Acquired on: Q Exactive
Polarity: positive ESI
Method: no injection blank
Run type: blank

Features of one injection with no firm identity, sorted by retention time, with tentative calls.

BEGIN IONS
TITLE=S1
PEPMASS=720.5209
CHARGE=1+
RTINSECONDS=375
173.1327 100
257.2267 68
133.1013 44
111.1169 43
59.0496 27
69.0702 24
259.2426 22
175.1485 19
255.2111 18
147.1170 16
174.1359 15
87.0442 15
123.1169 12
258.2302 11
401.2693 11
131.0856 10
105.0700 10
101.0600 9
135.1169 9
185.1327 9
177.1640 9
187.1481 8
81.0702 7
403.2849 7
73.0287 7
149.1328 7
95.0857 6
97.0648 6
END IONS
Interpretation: Formula candidates: C45H70NO6+ (score 0.60, explains 92%). Under C45H70NO6+: assigned ions: 403.2849 C25H39O4+, 401.2693 C25H37O4+, 259.2426 C19H31+, 257.2267 C19H29+, 255.2111 C19H27+, 187.1481 C14H19+, 185.1327 C14H17+, 177.1640 C13H21+, 175.1485 C13H19+, 173.1327 C13H17+, 149.1328 C11H17+, 147.1170 C11H15+, 135.1169 C10H15+, 133.1013 C10H13+, 131.0856 C10H11+, 123.1169 C9H15+, 111.1169 C8H15+, 105.0700 C8H9+, 101.0600 C5H9O2+, 97.0648 C6H9O+, 95.0857 C7H11+, 87.0442 C4H7O2+, 81.0702 C6H9+, 73.0287 C3H5O2+, 69.0702 C5H9+, 59.0496 C3H7O+.

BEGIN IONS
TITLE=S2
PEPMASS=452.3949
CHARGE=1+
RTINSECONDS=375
89.0598 100
133.0861 58
239.1492 52 C10H23O6+
226.2169 10 C14H28NO+
240.1523 9
57.0704 9 C4H9+
71.0859 8 C5H11+
254.2480 7
151.0968 6 C6H15O4+
149.0236 6
170.1545 5 C10H20NO+
123.1168 5 C9H15+
134.0892 5
87.0441 4 C4H7O2+
109.1016 4 C8H13+
243.2433 4
83.0857 4
195.1227 4
177.1126 4
69.0703 4
113.0597 4
97.1014 4
435.3658 3
225.2328 3
85.1012 3
137.1322 3
90.0633 3
448.8397 3
END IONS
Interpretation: [M+NH4]+ of C24H50O6; probably CCCCCCCCCCCCCCOCCOCCOCCOCCOCCO or a near isomer. (p = 0.72).
Possible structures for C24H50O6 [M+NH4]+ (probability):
  CCCCCCCCCCCCCCOCCOCCOCCOCCOCCO, p=72%
  something else, p=28%

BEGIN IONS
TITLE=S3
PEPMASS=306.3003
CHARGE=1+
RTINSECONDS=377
107.0704 100 C4H11O3+
89.0598 73
90.9768 36
85.1013 24 C6H13+
71.0859 21 C5H11+
97.0649 20 C6H9O+
57.0704 20 C4H9+
113.0600 17
95.0856 15 C7H11+
101.0598 14 C5H9O2+
80.9481 10
123.0804 10
99.0440 9
69.0702 9 C5H9+
81.0702 8 C6H9+
111.0804 8 C7H11O+
149.0235 7
71.0495 7 C4H7O+
171.1384 7
187.8889 6
257.1772 6
54.0038 5
END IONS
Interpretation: Tentatively 2-(2-tridecoxyethoxy)ethanol, CCCCCCCCCCCCCOCCOCCO or a related isomer (C17H36O3, [M+NH4]+). (p = 0.60).
Possible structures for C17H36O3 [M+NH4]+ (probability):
  2-(2-tridecoxyethoxy)ethanol, CCCCCCCCCCCCCOCCOCCO, p=60%
  something else, p=40%

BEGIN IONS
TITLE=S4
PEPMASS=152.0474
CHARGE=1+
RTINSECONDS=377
152.0475 100 precursor
59.0735 24
58.0657 18 C3H8N+ (loss of C3H3KO)
128.0194 11
89.0599 6
100.0244 4
130.0170 4
124.0759 3
129.0200 3
111.0805 3
82.0140 2
88.0043 2
110.0088 2
105.0034 2
102.0220 2
124.0870 2
101.0251 2
93.0699 2
135.0807 2
134.0599 2
78.0709 2
109.1014 2
111.0556 2
86.9929 1
70.9839 1
141.1220 1
60.0769 1
50.0366 1
END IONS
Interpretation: Ion C6H11KNO+, likely [M+K]+ of C6H11NO; structure open. This ion alone may not settle the call. (p = 0.76)

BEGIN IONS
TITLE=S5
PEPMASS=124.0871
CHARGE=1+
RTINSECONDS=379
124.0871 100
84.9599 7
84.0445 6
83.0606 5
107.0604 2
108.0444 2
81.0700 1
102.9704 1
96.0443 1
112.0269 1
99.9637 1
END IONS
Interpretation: Ion formula probably C6H10N3+. A better scan would help confirm this.

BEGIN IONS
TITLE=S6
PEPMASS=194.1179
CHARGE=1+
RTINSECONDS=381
194.1177 100 precursor
135.0441 41 C8H7O2+ (loss of C3H9N)
89.0598 31
135.1170 24 C10H15+ (loss of CHNO2)
58.0657 12 C3H8N+
137.0963 9 C9H13O+ (loss of C2H3NO)
133.0860 8
59.0496 8 C3H7O+
73.0288 7 C3H5O2+
93.0701 7 C7H9+
107.0857 6 C8H11+ (loss of C3H5NO2)
138.0666 6
172.9768 4
145.0448 4
131.0856 4 C10H11+ (loss of CH5NO2)
149.0962 3 C10H13O+ (loss of CH3NO)
110.0529 3
97.0647 3 C6H9O+ (loss of C5H7NO)
89.9279 3
51.0812 2
END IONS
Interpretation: Ion formula probably C11H16NO2+. (p = 0.80).
Possible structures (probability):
  (3-carboxyphenyl)methyl-trimethylazanium, C[N+](C)(C)Cc1cccc(C(=O)O)c1 as [M]+, p=30%
  (4-carboxyphenyl)methyl-trimethylazanium, C[N+](C)(C)Cc1ccc(C(=O)O)cc1 as [M]+, p=17%
  1,3-Benzodioxolylbutanamine, CCC(N)Cc1ccc2c(c1)OCO2 as [M+H]+, p=7%
  something else, p=46%

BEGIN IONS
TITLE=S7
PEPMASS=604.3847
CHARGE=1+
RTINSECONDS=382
177.1275 100 C12H17O+ from *Cc1cc(C)c(O)c(C(C)(C)C)c1
207.1017 44 C12H15O3+
87.0442 44 C4H7O2+
263.1643 39 C16H23O3+ from *CCOC(=O)CCc1cc(C)c(O)c(C(C)(C)C)c1
121.0649 18 C8H9O+
178.1308 13
163.0755 12 C10H11O2+
264.1678 6
219.1383 5 C14H19O2+ from *C(=O)CCc1cc(C)c(O)c(C(C)(C)C)c1
208.1052 4
122.0683 2
173.1327 2
88.0476 2
95.0855 1
109.1012 1
123.1168 1
END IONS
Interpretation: [M+NH4]+ of C34H50O8, probably Cc1cc(CCC(=O)OCCOCCOCCOC(=O)CCc2cc(C)c(O)c(C(C)(C)C)c2)cc(C(C)(C)C)c1O. (p = 0.85).
Possible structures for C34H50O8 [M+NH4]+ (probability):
  Cc1cc(CCC(=O)OCCOCCOCCOC(=O)CCc2cc(C)c(O)c(C(C)(C)C)c2)cc(C(C)(C)C)c1O, p=85%
  something else, p=15%

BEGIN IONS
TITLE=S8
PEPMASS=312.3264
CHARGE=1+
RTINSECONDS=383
312.3265 100 precursor
60.0449 15 C2H6NO+
91.0543 14
74.0603 11 C3H8NO+
57.0704 11 C4H9+
95.0856 10 C7H11+
149.0234 9
297.2788 8
81.0700 7 C6H9+
71.0859 7 C5H11+
123.1167 6 C9H15+
69.0703 5 C5H9+
107.0856 5 C8H11+
85.1014 5 C6H13+
109.1011 5 C8H13+
295.2268 5
110.9510 4
295.3185 4
107.9666 4
111.1170 4 C8H15+
195.1170 4
194.0401 4
157.0782 4
179.8839 4
96.0254 4
83.0857 4 C6H11+
97.0646 3 C6H9O+
END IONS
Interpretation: Ion C20H42NO+, likely [M+H]+ of C20H41NO; structure open. (p = 0.73)

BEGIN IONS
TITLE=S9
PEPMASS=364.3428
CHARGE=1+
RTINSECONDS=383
151.0966 100 C6H15O4+
89.0598 69
133.0860 11
73.0288 10 C3H5O2+
57.0704 7 C4H9+
152.0999 6
95.0856 4 C7H11+
107.0703 4
71.0859 4
97.0650 3
109.1013 3
85.1014 3
80.9481 3
113.0598 3
69.0703 2
81.0701 2
123.0806 2
99.0442 2
284.2949 2
83.0857 2
90.0633 2
90.9768 2
67.0547 2
107.0858 2
101.0598 2
121.1016 1
55.0547 1
85.0286 1
END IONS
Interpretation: Tentatively 2-[2-(2-tetradecoxyethoxy)ethoxy]ethanol, CCCCCCCCCCCCCCOCCOCCOCCO or a related isomer (C20H42O4, [M+NH4]+). (p = 0.50).
Possible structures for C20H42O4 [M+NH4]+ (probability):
  2-[2-(2-tetradecoxyethoxy)ethoxy]ethanol, CCCCCCCCCCCCCCOCCOCCOCCO, p=50%
  2-[2-(2-tetradecan-2-yloxyethoxy)ethoxy]ethanol, CCCCCCCCCCCCC(C)OCCOCCOCCO, p=5%
  something else, p=45%

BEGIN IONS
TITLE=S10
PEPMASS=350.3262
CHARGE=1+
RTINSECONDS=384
151.0966 100 C6H15O4+
89.0598 66
81.0701 22 C6H9+
95.0856 20 C7H11+
133.0862 17
109.1012 16 C8H13+
71.0859 12 C5H11+
57.0704 12 C4H9+
67.0546 12 C5H7+
335.2948 11
97.0649 11 C6H9O+
69.0703 9 C5H9+
121.1012 8 C9H13+
83.0858 8 C6H11+
123.1169 7 C9H15+
123.0804 7 C8H11O+
107.0704 6 C4H11O3+
185.1536 6 C11H21O2+
97.1014 5 C7H13+
101.0598 5 C5H9O2+
152.1000 5
93.0699 5 C7H9+
149.1327 5 C11H17+
137.0962 4 C9H13O+
151.1482 4 C11H19+
109.0647 4
107.0855 4
59.0496 4
END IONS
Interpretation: Tentatively 2-[2-(2-tridecoxyethoxy)ethoxy]ethanol, CCCCCCCCCCCCCOCCOCCOCCO or a related isomer (C19H40O4, [M+NH4]+). (p = 0.51).
Possible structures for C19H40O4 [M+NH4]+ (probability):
  2-[2-(2-tridecoxyethoxy)ethoxy]ethanol, CCCCCCCCCCCCCOCCOCCOCCO, p=38%
  2-[2-(2-tridecan-2-yloxyethoxy)ethoxy]ethanol, CCCCCCCCCCCC(C)OCCOCCOCCO, p=5%
  2-[2-[2-(11-methyldodecoxy)ethoxy]ethoxy]ethanol, CC(C)CCCCCCCCCCOCCOCCOCCO, p=4%
  something else, p=53%

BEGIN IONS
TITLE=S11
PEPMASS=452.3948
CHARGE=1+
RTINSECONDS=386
89.0598 100
133.0860 56
239.1491 41 C10H23O6+
177.1123 6
240.1524 5
90.0631 4
151.0966 4 C6H15O4+
134.0894 4
195.1228 3
57.0704 2
71.0859 2
87.0442 1
107.0704 1
85.1013 1
END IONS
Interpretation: [M+NH4]+ of C24H50O6; probably CCCCCCCCCCCCCCOCCOCCOCCOCCOCCO or a near isomer. Class: Organooxygen compounds. (p = 0.75).
Possible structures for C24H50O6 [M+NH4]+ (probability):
  CCCCCCCCCCCCCCOCCOCCOCCOCCOCCO, p=75%
  something else, p=25%

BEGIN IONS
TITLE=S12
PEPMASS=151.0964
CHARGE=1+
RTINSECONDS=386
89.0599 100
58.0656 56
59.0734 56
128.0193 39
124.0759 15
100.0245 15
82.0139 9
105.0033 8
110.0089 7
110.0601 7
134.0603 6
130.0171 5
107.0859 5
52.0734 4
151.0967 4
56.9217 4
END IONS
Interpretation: [M+H]+ of C6H14O4; best candidate, uncertain: Triethylene glycol, OCCOCCOCCO. Some main peaks are unassigned, so the spectrum may be mixed.

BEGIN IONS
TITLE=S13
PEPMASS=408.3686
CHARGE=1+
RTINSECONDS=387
89.0598 100
195.1228 88 C8H19O5+
133.0860 49
196.1261 8
151.0966 8 C6H15O4+
177.1122 7
107.0703 7 C4H11O3+
90.0631 5
134.0893 3
71.0859 3
57.0704 2
85.1013 2
149.0235 1
87.0442 1
END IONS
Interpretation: Tentatively 2-[2-[2-(2-tetradecoxyethoxy)ethoxy]ethoxy]ethanol, CCCCCCCCCCCCCCOCCOCCOCCOCCO or a related isomer (C22H46O5, [M+NH4]+). (p = 0.64).
Possible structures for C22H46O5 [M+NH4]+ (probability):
  2-[2-[2-(2-tetradecoxyethoxy)ethoxy]ethoxy]ethanol, CCCCCCCCCCCCCCOCCOCCOCCOCCO, p=64%
  something else, p=36%

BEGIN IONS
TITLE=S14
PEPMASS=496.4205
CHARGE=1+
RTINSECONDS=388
89.0598 100
133.0860 63
283.1753 62 C12H27O7+
177.1124 18
57.0704 14 C4H9+
71.0859 9 C5H11+
85.1013 8 C6H13+
109.1012 8 C8H13+
83.0857 7 C6H11+
123.1169 7 C9H15+
95.0855 6 C7H11+
97.1012 5 C7H13+
87.0441 5 C4H7O2+
69.0703 4 C5H9+
134.0893 4
239.1485 4
284.1784 4
123.0804 4
107.0702 4
479.3928 3
381.3290 3
73.0651 3
151.1484 3
398.2012 3
319.2816 3
394.3291 3
99.9571 2
101.9447 2
END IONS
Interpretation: Ion C26H58NO7+, likely [M+NH4]+ of C26H54O7; structure open. (p = 0.88).
Possible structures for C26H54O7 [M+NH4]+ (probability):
  3,6,9,12,15,18-Hexaoxadotriacontan-1-ol, CCCCCCCCCCCCCCOCCOCCOCCOCCOCCOCCO, p=30%
  CCCCCCCCCCCCC(C)OCCOCCOCCOCCOCCOCCO (in silico), p=7%
  something else, p=63%

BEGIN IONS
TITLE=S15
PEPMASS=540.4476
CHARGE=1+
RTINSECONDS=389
89.0598 100
133.0861 59
109.1013 22 C8H13+
327.2018 21 C14H31O8+
95.0855 16 C7H11+
69.0702 14 C5H9+
105.0701 13 C8H9+
83.0856 12 C6H11+
123.1168 12 C9H15+
57.0704 11 C4H9+
177.1125 10
121.1013 9 C9H13+
81.0702 9 C6H9+
149.1331 9 C11H17+
55.0548 8 C4H7+
97.1012 8 C7H13+
501.7970 8
71.0858 7 C5H11+
330.6773 7
313.7107 7
167.0845 6
102.8919 6
87.0441 6 C4H7O2+
196.7655 6
82.9988 6
125.0381 6
216.7695 6
135.0970 6
END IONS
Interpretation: Ion C28H62NO8+, likely [M+NH4]+ of C28H58O8; structure open. A better scan would help confirm this. (p = 0.86).
Possible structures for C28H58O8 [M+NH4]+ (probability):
  CCCCCCCCCCCCCCOCCOCCOCCOCCOCCOCCOCCO, p=31%
  CCCCCCCCCCCCC(C)OCCOCCOCCOCCOCCOCCOCCO (in silico), p=7%
  something else, p=62%

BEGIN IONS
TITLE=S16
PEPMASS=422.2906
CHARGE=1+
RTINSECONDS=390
127.1118 100 C8H15O+
57.0340 22 C3H5O+
149.0235 20 C8H5O3+
382.4046 9
128.1152 8
71.0859 6 C5H11+
57.0704 6 C4H9+
109.1012 4 C8H13+
89.0598 4
113.0962 3
69.0703 2
133.0861 2
83.0858 1
95.0856 1
167.0340 1
150.0269 1
74.0603 1
113.0596 1
99.0806 1
67.0546 1
END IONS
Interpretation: Ion formula probably C24H40NO5+. (p = 0.66)

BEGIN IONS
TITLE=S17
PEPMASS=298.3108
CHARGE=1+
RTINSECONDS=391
60.0449 100 C2H6NO+
298.3107 41 precursor
184.8892 18
57.0704 16 C4H9+
103.0391 13
71.0859 9 C5H11+
85.1013 8 C6H13+
89.0598 6
74.0604 4 C3H8NO+
123.0806 4
95.0858 3
133.0859 3
81.0700 3
109.1011 3
121.1014 3
185.8893 3
80.9480 3
61.0483 2
100.1200 2
97.1013 2
69.0702 2
99.1171 2
83.0856 2
283.1754 2
244.9897 2
87.0440 2
159.1178 2
188.8673 2
END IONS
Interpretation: Ion C19H40NO+, likely [M+H]+ of C19H39NO; structure open. (p = 0.72).
Possible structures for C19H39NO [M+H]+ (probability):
  N-heptadecan-2-ylacetamide, CCCCCCCCCCCCCCCC(C)NC(C)=O, p=24%
  N-heptadecylacetamide, CCCCCCCCCCCCCCCCCNC(C)=O, p=6%
  something else, p=70%

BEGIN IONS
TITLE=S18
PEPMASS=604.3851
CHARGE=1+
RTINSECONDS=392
177.1275 100 C12H17O+ from *Cc1cc(C)c(O)c(C(C)(C)C)c1
263.1644 96 C16H23O3+ from *CCOC(=O)CCc1cc(C)c(O)c(C(C)(C)C)c1
207.1017 87 C12H15O3+
87.0442 47 C4H7O2+
121.0649 16 C8H9O+
264.1678 15
178.1309 12
163.0755 10 C10H11O2+
208.1052 9
219.1381 6 C14H19O2+ from *C(=O)CCc1cc(C)c(O)c(C(C)(C)C)c1
287.2369 3
95.0856 2
88.0476 2
109.1012 2
173.1324 2
259.2422 1
121.1015 1
161.1323 1
475.2357 1
313.1640 1
57.0704 1
END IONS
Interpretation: [M+NH4]+ of C34H50O8, probably Cc1cc(CCC(=O)OCCOCCOCCOC(=O)CCc2cc(C)c(O)c(C(C)(C)C)c2)cc(C(C)(C)C)c1O. (p = 0.85).
Possible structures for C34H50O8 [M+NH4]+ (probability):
  Cc1cc(CCC(=O)OCCOCCOCCOC(=O)CCc2cc(C)c(O)c(C(C)(C)C)c2)cc(C(C)(C)C)c1O, p=85%
  something else, p=15%

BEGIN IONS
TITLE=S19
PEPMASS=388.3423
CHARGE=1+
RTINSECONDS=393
149.0235 100
129.0547 76 C6H9O3+
111.0441 55 C6H7O2+
101.0598 43 C5H9O2+
147.0654 41 C6H11O4+
71.0859 27 C5H11+
57.0704 22 C4H9+
69.0702 17 C5H9+
184.8892 12
167.0340 11
81.0702 7 C6H9+
83.0858 7 C6H11+
123.0805 6 C8H11O+
95.0855 6 C7H11+
55.0548 6 C4H7+
83.0493 5 C5H7O+
130.0580 5
67.0546 5 C5H7+
169.0866 5 C9H13O3+
97.1012 4 C7H13+
150.0268 4
107.0856 4
109.1013 4
111.0807 4
256.7949 4
109.0648 4
133.1011 4
137.0962 3
END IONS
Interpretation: The ion is C22H46NO4+. A better scan would help confirm this. (p = 0.95)
